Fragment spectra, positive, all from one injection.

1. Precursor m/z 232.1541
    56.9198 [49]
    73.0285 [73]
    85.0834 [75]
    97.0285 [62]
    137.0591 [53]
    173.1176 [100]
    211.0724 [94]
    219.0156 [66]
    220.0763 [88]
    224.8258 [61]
Best ion formula, uncertain: C11H22NO4+. It comes off at 2.4 min.

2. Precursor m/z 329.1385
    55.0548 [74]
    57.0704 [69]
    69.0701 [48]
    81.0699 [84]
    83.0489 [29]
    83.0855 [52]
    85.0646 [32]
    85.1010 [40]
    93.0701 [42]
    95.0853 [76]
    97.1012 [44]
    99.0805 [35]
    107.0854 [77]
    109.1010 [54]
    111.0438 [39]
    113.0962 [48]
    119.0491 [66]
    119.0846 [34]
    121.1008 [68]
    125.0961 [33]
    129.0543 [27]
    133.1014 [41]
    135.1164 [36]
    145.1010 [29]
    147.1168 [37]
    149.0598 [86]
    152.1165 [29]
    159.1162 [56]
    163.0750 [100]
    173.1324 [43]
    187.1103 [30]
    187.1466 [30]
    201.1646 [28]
Best ion formula, uncertain: C19H21O5+. It comes off at 6.2 min.

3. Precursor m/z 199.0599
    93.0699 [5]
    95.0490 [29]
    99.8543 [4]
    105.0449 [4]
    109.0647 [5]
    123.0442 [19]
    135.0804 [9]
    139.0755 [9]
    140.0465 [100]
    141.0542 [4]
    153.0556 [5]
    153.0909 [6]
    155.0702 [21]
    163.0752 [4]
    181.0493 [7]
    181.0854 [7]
Losses from the precursor: CO2 to 155.0702. Likely Syringic acid, COc1cc(C(=O)O)cc(OC)c1O or a close isomer (C9H10O5, [M+H]+). It comes off at 0.7 min.
Possible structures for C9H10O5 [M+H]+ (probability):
- 0.40 Syringic acid, COc1cc(C(=O)O)cc(OC)c1O
- 0.60 something else

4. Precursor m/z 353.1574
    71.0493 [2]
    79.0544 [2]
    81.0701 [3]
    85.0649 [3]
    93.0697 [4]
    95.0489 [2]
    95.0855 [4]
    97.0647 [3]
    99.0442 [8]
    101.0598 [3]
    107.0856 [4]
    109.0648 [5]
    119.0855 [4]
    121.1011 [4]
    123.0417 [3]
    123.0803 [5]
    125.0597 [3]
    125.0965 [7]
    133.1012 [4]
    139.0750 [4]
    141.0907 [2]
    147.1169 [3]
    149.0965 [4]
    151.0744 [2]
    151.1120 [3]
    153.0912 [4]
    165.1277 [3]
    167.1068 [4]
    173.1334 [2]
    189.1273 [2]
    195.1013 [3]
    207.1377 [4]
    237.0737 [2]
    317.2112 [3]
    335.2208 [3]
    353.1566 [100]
Fragments with one fitting formula: 125.0965 C8H13O+, 123.0803 C8H11O+, 119.0855 C9H11+, 109.0648 C7H9O+, 99.0442 C5H7O2+. Formula: undetermined. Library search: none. It comes off at 3.9 min.

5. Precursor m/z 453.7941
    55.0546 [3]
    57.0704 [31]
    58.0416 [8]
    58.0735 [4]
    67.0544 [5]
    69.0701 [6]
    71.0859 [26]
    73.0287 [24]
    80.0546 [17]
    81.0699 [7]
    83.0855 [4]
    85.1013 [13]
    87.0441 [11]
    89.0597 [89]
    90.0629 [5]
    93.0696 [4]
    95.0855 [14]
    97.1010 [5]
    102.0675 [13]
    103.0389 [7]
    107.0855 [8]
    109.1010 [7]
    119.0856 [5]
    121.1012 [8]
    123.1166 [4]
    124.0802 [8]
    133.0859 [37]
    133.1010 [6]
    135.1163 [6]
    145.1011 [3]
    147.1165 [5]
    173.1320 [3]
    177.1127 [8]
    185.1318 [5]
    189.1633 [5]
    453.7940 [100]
Fragments with one fitting formula: 133.0859 C6H13O3+, 89.0597 C4H9O2+, 73.0287 C3H5O2+, 71.0859 C5H11+, 57.0704 C4H9+. Possible markers: 133.0859 (polyethylene glycol unit), 89.0597 (polyethylene glycol unit). Formula: undetermined. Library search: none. It comes off at 7.2 min.

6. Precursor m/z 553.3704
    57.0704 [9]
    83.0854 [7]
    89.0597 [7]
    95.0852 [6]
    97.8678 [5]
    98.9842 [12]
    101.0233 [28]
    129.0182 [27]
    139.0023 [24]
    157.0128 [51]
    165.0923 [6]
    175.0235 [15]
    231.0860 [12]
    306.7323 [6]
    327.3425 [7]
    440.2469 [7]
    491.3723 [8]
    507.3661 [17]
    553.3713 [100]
Losses from the precursor: CH2O2 to 507.3661. Fragments with one fitting formula: 157.0128 C6H5O5+, 129.0182 C5H5O4+, 101.0233 C4H5O3+, 83.0854 C6H11+, 57.0704 C4H9+. Formula candidates: C29H54NaO8+ 0.59. If right, neutral C29H54O8, [M+Na]+. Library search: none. It comes off at 8.2 min.

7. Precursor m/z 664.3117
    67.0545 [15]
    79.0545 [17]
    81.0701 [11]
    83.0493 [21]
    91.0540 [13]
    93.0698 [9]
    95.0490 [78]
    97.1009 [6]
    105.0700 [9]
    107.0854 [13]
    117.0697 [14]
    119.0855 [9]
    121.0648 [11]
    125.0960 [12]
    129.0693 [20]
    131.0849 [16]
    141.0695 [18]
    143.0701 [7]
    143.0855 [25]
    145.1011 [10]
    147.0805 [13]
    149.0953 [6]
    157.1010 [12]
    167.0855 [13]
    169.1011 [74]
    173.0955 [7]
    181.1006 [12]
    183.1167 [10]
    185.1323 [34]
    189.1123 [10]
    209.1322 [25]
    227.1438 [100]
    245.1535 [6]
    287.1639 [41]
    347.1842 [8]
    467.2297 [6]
Fragments with one fitting formula: 169.1011 C13H13+, 143.0855 C11H11+, 129.0693 C10H9+, 95.0490 C6H7O+, 83.0493 C5H7O+. Formula: undetermined. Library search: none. It comes off at 5.0 min.

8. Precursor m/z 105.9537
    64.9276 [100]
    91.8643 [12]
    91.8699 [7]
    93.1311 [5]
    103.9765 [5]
Likely inorganic or metal-containing ion. It comes off at 11.1 min.

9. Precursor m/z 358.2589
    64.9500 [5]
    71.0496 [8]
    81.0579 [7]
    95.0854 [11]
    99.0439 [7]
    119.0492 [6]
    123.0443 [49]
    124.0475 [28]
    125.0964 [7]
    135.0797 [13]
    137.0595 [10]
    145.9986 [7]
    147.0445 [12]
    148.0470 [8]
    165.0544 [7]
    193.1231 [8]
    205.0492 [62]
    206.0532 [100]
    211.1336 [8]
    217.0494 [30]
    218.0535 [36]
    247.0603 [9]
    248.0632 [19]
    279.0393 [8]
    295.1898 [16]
Fragments with one fitting formula: 125.0964 C8H13O+, 123.0443 C7H7O2+, 99.0439 C5H7O2+, 95.0854 C7H11+, 71.0496 C4H7O+. Formula: undetermined. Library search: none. It comes off at 3.4 min.

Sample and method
Source given for the study: environmental samples
MS platform: Q Exactive
Method: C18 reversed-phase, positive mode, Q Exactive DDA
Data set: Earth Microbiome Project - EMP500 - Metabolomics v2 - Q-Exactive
